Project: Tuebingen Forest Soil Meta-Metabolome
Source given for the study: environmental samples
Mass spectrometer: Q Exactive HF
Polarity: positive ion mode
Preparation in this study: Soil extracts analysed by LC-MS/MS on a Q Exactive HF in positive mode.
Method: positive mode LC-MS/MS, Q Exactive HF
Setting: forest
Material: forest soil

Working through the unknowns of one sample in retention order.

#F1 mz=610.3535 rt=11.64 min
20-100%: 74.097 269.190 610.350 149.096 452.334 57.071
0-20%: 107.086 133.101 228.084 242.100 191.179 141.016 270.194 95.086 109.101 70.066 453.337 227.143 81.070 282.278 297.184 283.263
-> By mass alone: 109.101 C8H13+, 107.086 C8H11+, 95.086 C7H11+, 81.070 C6H9+, 74.097 C4H12N+, 70.066 C4H8N+.

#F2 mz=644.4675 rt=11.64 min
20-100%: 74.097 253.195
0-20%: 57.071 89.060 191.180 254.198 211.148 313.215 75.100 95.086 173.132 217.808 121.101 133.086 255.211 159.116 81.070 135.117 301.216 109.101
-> By mass alone: 89.060 C4H9O2+, 74.097 C4H12N+.

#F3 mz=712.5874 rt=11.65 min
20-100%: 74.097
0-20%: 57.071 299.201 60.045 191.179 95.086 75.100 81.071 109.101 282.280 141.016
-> Candidate ion formulas, none certain: C45H78NO5+ 0.78. If C45H78NO5+: peaks explained: 299.201 C20H27O2+, 191.179 C14H23+, 95.086 C7H11+, 57.071 C4H9+.

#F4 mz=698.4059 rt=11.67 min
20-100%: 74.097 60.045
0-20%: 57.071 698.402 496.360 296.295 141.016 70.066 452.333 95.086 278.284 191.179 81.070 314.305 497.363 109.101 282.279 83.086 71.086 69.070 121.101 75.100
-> By mass alone: 95.086 C7H11+, 81.070 C6H9+, 74.097 C4H12N+.

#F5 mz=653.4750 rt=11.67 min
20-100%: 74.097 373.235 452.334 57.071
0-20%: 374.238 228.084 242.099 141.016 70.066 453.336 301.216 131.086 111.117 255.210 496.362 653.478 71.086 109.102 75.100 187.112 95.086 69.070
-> By mass alone: 111.117 C8H15+, 74.097 C4H12N+.

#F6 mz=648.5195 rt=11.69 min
20-100%: 74.097
0-20%: 57.071 [C4H9+] 273.220 69.070 [C5H9+] 83.086 [C6H11+] 95.086 [C7H11+] 97.101 [C7H13+] 191.179 [C14H23+] 291.232 [C19H31O2+] 81.070 [C6H9+] 109.101 [C8H13+] 245.226 149.133 [C11H17+] 557.436 121.101 253.195 [C19H25+] 147.117 107.086 [C8H11+] 133.101 75.100 135.117 263.236
-> Ion formula probably C39H70NO6+.

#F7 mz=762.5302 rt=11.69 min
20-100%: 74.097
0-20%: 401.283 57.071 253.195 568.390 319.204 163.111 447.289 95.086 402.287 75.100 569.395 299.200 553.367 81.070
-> By mass alone: 95.086 C7H11+, 74.097 C4H12N+.

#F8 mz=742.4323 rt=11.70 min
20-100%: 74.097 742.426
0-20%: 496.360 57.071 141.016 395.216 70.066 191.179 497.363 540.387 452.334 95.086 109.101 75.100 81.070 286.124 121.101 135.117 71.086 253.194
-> By mass alone: 95.086 C7H11+, 74.097 C4H12N+, 70.066 C4H8N+.

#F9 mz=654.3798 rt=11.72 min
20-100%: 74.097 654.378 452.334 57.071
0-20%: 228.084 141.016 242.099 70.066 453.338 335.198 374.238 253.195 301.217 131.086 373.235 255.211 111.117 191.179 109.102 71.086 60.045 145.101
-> By mass alone: 111.117 C8H15+, 109.102 C8H13+, 74.097 C4H12N+, 70.066 C4H8N+.

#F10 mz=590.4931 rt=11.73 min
20-100%: 74.097 [C4H12N+]
0-20%: 191.179 [C14H23+] 57.070 [C4H9+] 109.101 [C8H13+] 95.086 [C7H11+] 121.101 135.117 107.086 [C8H11+] 81.070 [C6H9+] 177.164 [C13H21+] 75.100 83.086 119.086 69.070 137.133 149.132 192.183
-> Ion formula probably C40H64NO2+. Another ion of the same compound would help confirm this.

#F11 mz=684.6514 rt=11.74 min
20-100%: 74.097 [C4H12N+] 60.045 [C2H6NO+]
0-20%: 57.071 [C4H9+] 296.295 [C19H38NO+] 95.086 [C7H11+] 191.180 [C14H23+] 278.285 [C19H36N+] 75.100 282.279 [C18H36NO+] 216.856 81.070 [C6H9+] 269.191 83.086 [C6H11+] 666.639 [C42H84NO4+ (loss of H2O)] 149.096 109.101 270.193 133.102 107.086 264.268 69.071 121.101
-> Ion C42H86NO5+, likely [M+H]+ of C42H85NO5; structure open.

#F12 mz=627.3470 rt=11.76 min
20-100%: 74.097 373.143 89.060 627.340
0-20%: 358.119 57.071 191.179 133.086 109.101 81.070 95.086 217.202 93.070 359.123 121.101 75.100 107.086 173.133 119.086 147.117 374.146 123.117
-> By mass alone: 119.086 C9H11+, 109.101 C8H13+, 107.086 C8H11+, 95.086 C7H11+, 93.070 C7H9+, 89.060 C4H9O2+, 81.070 C6H9+, 74.097 C4H12N+.

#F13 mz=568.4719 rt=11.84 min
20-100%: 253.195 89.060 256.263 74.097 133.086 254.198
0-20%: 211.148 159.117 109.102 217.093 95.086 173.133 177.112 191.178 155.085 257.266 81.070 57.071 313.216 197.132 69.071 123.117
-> By mass alone: 109.102 C8H13+, 95.086 C7H11+, 89.060 C4H9O2+, 81.070 C6H9+, 74.097 C4H12N+.

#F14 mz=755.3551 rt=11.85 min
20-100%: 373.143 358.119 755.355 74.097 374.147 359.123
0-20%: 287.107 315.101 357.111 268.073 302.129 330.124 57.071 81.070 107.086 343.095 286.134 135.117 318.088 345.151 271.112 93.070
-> By mass alone: 107.086 C8H11+, 93.070 C7H9+, 81.070 C6H9+, 74.097 C4H12N+.

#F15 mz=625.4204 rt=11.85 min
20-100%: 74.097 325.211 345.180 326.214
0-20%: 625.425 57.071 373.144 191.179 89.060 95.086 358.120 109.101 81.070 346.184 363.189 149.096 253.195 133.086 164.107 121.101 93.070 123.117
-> By mass alone: 164.107 C10H14NO+, 109.101 C8H13+, 95.086 C7H11+, 93.070 C7H9+, 89.060 C4H9O2+, 81.070 C6H9+, 74.097 C4H12N+.

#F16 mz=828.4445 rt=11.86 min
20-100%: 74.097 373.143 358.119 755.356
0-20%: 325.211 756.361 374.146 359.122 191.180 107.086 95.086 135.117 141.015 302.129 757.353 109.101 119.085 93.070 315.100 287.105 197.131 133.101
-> By mass alone: 109.101 C8H13+, 107.086 C8H11+, 95.086 C7H11+, 74.097 C4H12N+.

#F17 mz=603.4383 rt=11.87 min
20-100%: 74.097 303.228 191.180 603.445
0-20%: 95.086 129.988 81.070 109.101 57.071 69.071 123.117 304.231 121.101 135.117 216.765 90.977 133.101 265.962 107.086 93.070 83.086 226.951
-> Ion formula probably C38H60NaO4+. Another ion of the same compound would help confirm this.

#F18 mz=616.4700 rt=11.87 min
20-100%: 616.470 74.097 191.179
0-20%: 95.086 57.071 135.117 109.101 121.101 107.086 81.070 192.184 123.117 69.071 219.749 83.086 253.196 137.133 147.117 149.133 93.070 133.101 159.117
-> Candidate ion formulas, none certain: C34H67NO6P+ 0.75. If right, neutral C34H66NO6P, [M+H]+. If C34H67NO6P+: assigned ions: 253.196 C19H25+, 191.179 C14H23+, 149.133 C11H17+, 137.133 C10H17+, 109.101 C8H13+, 107.086 C8H11+, 95.086 C7H11+, 93.070 C7H9+, 83.086 C6H11+, 81.070 C6H9+, 74.097 C4H12N+, 69.071 C5H9+, 57.071 C4H9+.

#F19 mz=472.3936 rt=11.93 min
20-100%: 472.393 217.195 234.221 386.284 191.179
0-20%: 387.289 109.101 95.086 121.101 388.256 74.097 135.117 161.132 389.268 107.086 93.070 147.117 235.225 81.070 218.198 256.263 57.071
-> Candidate ion formulas, none certain: C34H50N+ 0.75. If C34H50N+: fragments: 386.284 C28H36N+, 234.221 C16H28N+, 217.195 C16H25+, 191.179 C14H23+, 161.132 C12H17+, 109.101 C8H13+, 107.086 C8H11+, 95.086 C7H11+, 93.070 C7H9+, 81.070 C6H9+, 74.097 C4H12N+, 57.071 C4H9+.

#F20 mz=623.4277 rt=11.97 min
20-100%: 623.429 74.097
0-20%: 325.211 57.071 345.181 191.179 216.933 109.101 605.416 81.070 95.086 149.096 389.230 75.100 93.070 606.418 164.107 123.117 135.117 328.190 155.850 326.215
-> By mass alone: 109.101 C8H13+, 95.086 C7H11+, 81.070 C6H9+, 74.097 C4H12N+.

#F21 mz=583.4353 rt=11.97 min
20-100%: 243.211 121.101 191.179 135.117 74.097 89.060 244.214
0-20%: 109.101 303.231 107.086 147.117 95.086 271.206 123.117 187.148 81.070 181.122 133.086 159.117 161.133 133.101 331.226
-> By mass alone: 161.133 C12H17+, 109.101 C8H13+, 107.086 C8H11+, 95.086 C7H11+, 89.060 C4H9O2+, 81.070 C6H9+.

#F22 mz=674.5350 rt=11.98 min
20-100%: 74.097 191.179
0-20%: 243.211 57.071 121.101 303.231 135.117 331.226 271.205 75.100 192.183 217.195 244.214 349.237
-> By mass alone: 74.097 C4H12N+.
